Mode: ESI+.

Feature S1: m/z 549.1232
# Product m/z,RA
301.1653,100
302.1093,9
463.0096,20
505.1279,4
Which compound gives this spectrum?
Tentative composition C25H25O14+. This scan alone may not settle the call. It comes off at 50.8 min. Energy setting: 35.

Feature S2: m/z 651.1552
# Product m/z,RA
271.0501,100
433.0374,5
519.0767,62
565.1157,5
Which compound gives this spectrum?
The ion is C29H31O17+. This scan alone may not settle the call. Some main peaks are unassigned, so the spectrum may be mixed. It comes off at 50.9 min. Energy setting: 35.

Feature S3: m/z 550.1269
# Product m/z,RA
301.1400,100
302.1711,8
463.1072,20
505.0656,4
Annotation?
Tentative composition C25H25O14+. The selected precursor is its M+1 isotope peak. It comes off at 50.9 min. Energy setting: 35.

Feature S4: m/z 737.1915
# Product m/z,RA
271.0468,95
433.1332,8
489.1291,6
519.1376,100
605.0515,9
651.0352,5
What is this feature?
Tentative formulas, best first: C27H38N4O18P+ (90% of fragment height). It comes off at 50.9 min. Energy setting: 35.

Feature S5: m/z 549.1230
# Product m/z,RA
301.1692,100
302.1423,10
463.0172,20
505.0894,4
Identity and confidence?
Tentative composition C25H25O14+. This scan alone may not settle the call. Some main peaks are unassigned, so the spectrum may be mixed. It comes off at 51.2 min. Energy setting: 35.

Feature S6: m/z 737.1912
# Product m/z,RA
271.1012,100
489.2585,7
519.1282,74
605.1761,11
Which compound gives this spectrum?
Tentative formulas, best first: C27H38N4O18P+ (88% of fragment height). It comes off at 51.3 min. Energy setting: 35.

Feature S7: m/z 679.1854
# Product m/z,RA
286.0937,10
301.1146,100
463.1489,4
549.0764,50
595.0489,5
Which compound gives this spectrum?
Tentative formulas, best first: C27H36KN4O14+ (80% of fragment height); C36H31N4O8S+ (77% of fragment height). It comes off at 51.6 min. Energy setting: 35.

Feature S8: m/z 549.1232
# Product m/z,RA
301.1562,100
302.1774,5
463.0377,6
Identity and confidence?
Tentative composition C25H25O14+. This scan alone may not settle the call. It comes off at 51.7 min. Energy setting: 35.

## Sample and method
Listed for the study as a whole: Petroselinum crispum, blank sample
Instrument: LTQ-FT (Thermo Fisher Scientific)
This injection: treatment: greenhouse grown, 15N labeled; organism: Petroselinum crispum; cultivar: Paramount
Title: LC-MS analysis of parsley
